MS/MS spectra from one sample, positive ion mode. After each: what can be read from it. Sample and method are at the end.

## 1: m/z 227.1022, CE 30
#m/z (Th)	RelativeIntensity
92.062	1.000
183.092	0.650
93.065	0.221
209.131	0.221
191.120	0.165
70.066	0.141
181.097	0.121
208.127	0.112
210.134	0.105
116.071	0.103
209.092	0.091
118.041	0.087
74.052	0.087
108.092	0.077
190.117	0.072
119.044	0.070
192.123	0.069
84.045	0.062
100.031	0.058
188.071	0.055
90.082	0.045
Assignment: Likely formula C10H14N2O4 ([M+H]+, ion C10H15N2O4+). The spectrum may be mixed. tR 4.5 min.

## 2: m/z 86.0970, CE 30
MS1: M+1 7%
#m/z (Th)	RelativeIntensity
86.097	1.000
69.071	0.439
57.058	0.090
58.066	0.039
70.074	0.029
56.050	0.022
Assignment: Mass differences fit NH3 to 69.071. Likely formula C5H11N ([M+H]+, ion C5H12N+). tR 4.5 min.

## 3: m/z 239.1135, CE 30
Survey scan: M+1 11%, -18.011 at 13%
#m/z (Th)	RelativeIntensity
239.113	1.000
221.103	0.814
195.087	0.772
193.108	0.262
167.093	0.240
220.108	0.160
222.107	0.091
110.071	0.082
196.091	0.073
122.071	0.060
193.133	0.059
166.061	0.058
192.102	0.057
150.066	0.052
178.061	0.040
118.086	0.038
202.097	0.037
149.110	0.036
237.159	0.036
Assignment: Mass differences fit H2O to 221.103, CH2O2 to 193.108, C5H7NO3 to 110.071. Fragments: 221.103 C10H13N4O2+, 195.087 C8H11N4O2+, 193.108 C9H13N4O+, 167.093 C7H11N4O+. Likely formula C10H14N4O3 ([M+H]+, ion C10H15N4O3+). tR 4.5 min.
Possible structures for C10H14N4O3 [M+H]+ (probability): CC(O)C1NC(=O)C(Cc2cnc[nH]2)NC1=O (in silico) 0.16 | something else 0.84

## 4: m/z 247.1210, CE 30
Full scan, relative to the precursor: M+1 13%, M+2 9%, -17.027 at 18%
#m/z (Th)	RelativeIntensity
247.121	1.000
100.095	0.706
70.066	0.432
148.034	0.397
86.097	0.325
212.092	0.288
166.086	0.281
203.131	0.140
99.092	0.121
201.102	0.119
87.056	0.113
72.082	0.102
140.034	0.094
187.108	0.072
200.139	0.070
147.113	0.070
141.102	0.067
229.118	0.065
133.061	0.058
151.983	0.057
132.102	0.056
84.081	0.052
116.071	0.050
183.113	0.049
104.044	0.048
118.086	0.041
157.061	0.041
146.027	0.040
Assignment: Mass differences fit CO2 to 203.131. By mass alone: 99.092 C5H11N2+, 86.097 C5H12N+, 70.066 C4H8N+. Possible markers: 86.097 (leucine or isoleucine immonium), 70.066 (proline immonium). No formula scored well. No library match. tR 4.5 min.

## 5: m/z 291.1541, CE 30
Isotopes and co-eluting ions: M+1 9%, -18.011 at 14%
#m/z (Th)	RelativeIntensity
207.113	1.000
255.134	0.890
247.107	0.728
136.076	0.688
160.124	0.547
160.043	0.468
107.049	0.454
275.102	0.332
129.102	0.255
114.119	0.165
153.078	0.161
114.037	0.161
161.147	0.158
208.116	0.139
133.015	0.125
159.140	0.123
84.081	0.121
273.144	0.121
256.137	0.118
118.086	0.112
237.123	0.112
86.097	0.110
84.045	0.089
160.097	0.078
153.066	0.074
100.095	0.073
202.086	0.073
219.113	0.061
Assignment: Mass differences fit H2O to 273.144, 2 H2O to 255.134, 3 H2O to 237.123, C6H10O5 to 129.102. Likely formula C12H22N2O6 ([M+H]+, ion C12H23N2O6+). tR 4.5 min.

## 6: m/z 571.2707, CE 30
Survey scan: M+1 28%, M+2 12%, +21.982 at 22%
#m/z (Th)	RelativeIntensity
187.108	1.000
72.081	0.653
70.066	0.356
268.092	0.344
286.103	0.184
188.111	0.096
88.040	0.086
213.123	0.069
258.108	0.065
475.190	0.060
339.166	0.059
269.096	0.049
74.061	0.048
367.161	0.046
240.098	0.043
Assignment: Fragment formulas: 187.108 C8H15N2O3+, 72.081 C4H10N+, 70.066 C4H8N+. Tentative composition C24H39N6O10+. tR 4.5 min.

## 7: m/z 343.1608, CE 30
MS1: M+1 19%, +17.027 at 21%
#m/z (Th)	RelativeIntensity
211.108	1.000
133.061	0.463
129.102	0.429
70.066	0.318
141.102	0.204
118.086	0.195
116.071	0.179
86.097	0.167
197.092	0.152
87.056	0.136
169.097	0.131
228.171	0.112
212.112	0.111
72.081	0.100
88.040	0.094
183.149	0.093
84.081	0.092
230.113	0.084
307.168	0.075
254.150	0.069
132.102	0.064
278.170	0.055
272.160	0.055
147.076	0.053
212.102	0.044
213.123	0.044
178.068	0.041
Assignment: Likely formula C14H22N4O6 ([M+H]+, ion C14H23N4O6+). tR 4.5 min.

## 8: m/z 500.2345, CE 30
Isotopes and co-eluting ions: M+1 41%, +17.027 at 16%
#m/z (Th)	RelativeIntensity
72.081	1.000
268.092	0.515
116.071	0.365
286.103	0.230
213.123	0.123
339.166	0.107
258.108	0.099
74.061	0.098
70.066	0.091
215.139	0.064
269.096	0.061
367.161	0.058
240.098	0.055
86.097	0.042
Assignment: Tentative composition C21H34N5O9+. tR 4.5 min.

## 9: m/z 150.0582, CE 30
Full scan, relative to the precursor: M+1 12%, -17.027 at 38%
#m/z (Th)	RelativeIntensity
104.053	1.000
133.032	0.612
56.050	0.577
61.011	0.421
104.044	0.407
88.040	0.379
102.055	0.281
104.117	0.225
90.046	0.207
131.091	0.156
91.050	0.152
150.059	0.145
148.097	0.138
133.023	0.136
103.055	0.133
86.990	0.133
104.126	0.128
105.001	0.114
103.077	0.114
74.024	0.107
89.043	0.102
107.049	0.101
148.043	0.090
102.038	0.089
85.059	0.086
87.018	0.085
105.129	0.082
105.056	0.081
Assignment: Mass differences fit NH3 to 133.032, C2H7N to 105.001, CH2O2 to 104.053, CH4S to 102.055. [M+H]+ of C5H11NO2S; best candidate, uncertain: Methionine, CSCCC(N)C(=O)O. Class: Carboxylic acids and derivatives. tR 4.5 min.
Possible structures for C5H11NO2S [M+H]+ (probability): Methionine, CSCCC(N)C(=O)O 0.61 | [(1R)-1-amino-3-methylsulfanylpropyl] formate, CSCCC(N)OC=O 0.04 | something else 0.35

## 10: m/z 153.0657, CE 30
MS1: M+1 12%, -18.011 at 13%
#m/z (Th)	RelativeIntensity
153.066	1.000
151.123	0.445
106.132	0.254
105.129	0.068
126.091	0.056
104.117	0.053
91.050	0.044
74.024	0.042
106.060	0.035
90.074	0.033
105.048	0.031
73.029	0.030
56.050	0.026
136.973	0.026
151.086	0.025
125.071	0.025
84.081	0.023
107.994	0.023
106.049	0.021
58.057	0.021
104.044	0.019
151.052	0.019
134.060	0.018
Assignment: Tentative composition C7H9N2O2+. Possibly formed in the source. tR 4.6 min.

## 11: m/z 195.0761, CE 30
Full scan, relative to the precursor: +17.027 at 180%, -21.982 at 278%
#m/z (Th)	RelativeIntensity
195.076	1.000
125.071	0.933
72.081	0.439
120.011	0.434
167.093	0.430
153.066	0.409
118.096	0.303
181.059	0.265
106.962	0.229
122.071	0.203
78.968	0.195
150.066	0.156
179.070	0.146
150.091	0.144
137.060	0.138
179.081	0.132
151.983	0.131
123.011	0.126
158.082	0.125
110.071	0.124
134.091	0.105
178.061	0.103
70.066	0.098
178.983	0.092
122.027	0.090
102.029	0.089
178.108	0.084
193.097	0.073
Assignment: Mass differences fit C2H2O to 153.066. Assigned ions: 153.066 C7H9N2O2+, 137.060 C8H9O2+, 125.071 C6H9N2O+, 70.066 C4H8N+. Tentative composition C9H11N2O3+. tR 4.6 min.

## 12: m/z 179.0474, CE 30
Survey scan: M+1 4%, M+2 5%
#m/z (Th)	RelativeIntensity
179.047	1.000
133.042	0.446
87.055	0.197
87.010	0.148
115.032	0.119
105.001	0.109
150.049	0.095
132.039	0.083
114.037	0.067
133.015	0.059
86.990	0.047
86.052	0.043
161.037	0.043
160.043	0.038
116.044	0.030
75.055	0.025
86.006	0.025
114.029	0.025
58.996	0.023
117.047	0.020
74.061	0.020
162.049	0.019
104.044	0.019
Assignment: Mass differences fit CH2O2 to 133.042, CH2O2 + H2O to 115.032. By mass alone: 87.055 C3H7N2O+, 75.055 C2H7N2O+. No formula scored well. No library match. tR 4.6 min.

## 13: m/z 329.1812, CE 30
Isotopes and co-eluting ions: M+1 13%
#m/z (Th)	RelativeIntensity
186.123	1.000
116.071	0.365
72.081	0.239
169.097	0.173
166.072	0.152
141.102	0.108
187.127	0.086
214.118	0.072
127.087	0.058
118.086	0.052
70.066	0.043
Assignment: Tentatively Asn-Val-Pro, CC(C)C(NC(=O)C(N)CC(N)=O)C(=O)N1CCCC1C(=O)O or a related isomer (C14H24N4O5, [M+H]+). tR 4.6 min.
Possible structures for C14H24N4O5 [M+H]+ (probability): Asn-Val-Pro, CC(C)C(NC(=O)C(N)CC(N)=O)C(=O)N1CCCC1C(=O)O 0.59 | something else 0.41

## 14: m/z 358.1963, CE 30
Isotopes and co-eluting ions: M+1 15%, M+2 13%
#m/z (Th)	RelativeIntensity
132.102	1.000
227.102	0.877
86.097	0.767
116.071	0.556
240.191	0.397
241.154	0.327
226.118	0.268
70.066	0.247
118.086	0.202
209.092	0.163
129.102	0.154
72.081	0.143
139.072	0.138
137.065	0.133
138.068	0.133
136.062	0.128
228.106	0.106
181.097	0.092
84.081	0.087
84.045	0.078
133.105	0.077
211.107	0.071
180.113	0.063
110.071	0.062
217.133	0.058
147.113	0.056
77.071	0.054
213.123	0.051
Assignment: Likely formula C16H27N3O6 ([M+H]+, ion C16H28N3O6+). tR 4.6 min.

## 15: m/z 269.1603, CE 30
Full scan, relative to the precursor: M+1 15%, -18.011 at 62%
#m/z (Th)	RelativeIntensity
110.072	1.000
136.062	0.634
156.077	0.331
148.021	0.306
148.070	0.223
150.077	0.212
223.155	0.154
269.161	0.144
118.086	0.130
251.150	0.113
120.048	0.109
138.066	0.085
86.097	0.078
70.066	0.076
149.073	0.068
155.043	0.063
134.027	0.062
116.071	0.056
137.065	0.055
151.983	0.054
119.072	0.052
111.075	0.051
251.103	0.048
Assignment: Mass differences fit H2O to 251.150, CH2O2 to 223.155. Tentatively Histidinyl-Isoleucine, CCC(C)C(NC(=O)C(N)Cc1c[nH]cn1)C(=O)O or a related isomer (C12H20N4O3, [M+H]+). Class: Carboxylic acids and derivatives. tR 4.6 min.

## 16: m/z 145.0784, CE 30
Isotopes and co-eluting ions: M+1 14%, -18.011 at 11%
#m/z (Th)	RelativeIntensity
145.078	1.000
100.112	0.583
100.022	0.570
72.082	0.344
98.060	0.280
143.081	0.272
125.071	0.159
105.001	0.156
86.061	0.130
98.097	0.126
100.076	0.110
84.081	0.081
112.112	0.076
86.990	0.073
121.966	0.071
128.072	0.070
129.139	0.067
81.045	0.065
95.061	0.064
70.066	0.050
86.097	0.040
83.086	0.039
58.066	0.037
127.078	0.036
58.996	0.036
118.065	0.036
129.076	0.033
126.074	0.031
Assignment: Mass differences fit C2H7N to 100.022. Tentative composition C6H11N2O2+. The selected precursor is its M+2 isotope peak. tR 4.6 min.

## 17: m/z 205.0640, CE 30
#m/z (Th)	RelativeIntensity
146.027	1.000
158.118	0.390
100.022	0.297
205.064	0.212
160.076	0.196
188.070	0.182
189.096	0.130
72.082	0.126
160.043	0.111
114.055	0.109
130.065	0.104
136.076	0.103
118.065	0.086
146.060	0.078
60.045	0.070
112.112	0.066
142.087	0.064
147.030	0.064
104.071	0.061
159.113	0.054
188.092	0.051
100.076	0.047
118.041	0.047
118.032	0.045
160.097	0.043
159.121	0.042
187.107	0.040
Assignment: Mass differences fit CH3NO to 160.043. Assigned ions: 146.027 C5H8NO2S+, 100.022 C4H6NS+. Likely formula C7H12N2O3S ([M+H]+, ion C7H13N2O3S+). tR 4.6 min.
Possible structures for C7H12N2O3S [M+H]+ (probability): 2-(2-amino-2-oxoethyl)-1,3-thiazinane-4-carboxylic acid, NC(=O)CC1NC(C(=O)O)CCS1 0.10 | something else 0.90

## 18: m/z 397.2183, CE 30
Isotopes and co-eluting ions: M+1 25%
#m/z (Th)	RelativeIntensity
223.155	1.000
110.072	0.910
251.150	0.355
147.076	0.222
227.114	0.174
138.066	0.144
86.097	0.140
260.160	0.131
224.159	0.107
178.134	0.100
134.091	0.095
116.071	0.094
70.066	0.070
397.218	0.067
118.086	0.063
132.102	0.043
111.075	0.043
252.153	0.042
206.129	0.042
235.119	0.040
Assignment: Tentatively CC(C)CC(NC(=O)C(N)Cc1cnc[nH]1)C(=O)NC(CCC(N)=O)C(=O)O or a related isomer (C17H28N6O5, [M+H]+). Class: Polypeptides. tR 4.6 min.
Possible structures for C17H28N6O5 [M+H]+ (probability): CC(C)CC(NC(=O)C(N)Cc1cnc[nH]1)C(=O)NC(CCC(N)=O)C(=O)O 0.10 | CCC(C)C(NC(=O)C(N)Cc1cnc[nH]1)C(=O)NC(CCC(N)=O)C(=O)O 0.04 | something else 0.86

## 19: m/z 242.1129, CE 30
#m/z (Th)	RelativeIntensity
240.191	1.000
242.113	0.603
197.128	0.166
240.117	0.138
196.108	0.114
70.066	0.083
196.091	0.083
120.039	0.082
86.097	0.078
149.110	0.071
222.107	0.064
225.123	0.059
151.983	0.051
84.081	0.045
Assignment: By mass alone: 86.097 C5H12N+, 70.066 C4H8N+. No formula scored well. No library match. The spectrum may be mixed. tR 4.6 min.

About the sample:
Organism or sample type: Mus musculus gut microbiota
Acquired on: Thermo Q Exactive Orbitrap
Material: culture medium of fecal microbiota
Dose: 4 g/L
Treatment: 13C-inulin
Time: 24 h
Method: HILIC positive mode
Run details: matrix: Media
Title: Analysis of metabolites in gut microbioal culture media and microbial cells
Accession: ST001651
